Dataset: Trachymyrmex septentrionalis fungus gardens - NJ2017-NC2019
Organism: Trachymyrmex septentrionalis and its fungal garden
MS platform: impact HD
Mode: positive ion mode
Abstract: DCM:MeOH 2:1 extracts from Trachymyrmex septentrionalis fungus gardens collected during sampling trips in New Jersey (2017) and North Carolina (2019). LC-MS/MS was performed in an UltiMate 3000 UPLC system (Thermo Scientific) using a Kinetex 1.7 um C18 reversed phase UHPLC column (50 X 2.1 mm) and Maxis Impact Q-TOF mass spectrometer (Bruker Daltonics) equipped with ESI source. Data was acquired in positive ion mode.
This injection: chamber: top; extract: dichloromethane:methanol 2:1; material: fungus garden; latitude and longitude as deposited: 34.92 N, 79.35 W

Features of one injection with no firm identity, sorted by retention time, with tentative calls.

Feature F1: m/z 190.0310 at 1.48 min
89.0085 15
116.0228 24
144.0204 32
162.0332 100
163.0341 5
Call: Likely calcium adduct ion: CaC6H13NOCl+. Confidence 0.62.

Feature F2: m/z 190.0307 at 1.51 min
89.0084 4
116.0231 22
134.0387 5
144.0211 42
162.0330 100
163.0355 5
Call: Likely calcium adduct ion: CaC6H13NOCl+. Confidence 0.62.

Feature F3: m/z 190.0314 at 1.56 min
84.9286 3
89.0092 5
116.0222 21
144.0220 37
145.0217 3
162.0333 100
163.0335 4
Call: Likely calcium adduct ion: CaC6H13NOCl+. Confidence 0.62.

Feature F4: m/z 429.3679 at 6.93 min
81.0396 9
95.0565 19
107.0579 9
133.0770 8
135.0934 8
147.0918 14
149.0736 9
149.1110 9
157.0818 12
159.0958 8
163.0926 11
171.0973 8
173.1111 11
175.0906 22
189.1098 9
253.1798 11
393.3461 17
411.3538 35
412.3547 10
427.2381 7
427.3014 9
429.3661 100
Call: Losses from the precursor: 2 H2O to 393.3461. Fragments with one fitting formula: 147.0918 C9H11N2+.

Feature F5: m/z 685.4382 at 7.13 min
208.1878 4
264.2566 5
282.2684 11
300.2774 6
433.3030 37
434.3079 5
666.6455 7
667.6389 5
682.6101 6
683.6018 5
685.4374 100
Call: The ion is C42H63NaO4P+. Another ion of the same compound would help confirm this.

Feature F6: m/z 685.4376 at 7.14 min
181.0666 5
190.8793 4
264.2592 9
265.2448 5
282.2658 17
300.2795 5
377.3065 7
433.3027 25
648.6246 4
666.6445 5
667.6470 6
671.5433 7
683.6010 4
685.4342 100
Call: The ion is C42H63NaO4P+. Another ion of the same compound would help confirm this.

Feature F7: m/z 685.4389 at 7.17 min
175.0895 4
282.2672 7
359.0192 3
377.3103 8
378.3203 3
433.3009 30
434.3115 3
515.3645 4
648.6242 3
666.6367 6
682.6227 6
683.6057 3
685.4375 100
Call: Best ion formula, uncertain: C42H63NaO4P+. Another ion of the same compound would help confirm this.

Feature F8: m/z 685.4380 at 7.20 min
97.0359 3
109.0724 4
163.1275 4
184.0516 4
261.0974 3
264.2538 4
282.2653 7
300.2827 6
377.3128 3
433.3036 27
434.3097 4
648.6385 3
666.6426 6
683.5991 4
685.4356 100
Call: The ion is C42H63NaO4P+. Another ion of the same compound would help confirm this.
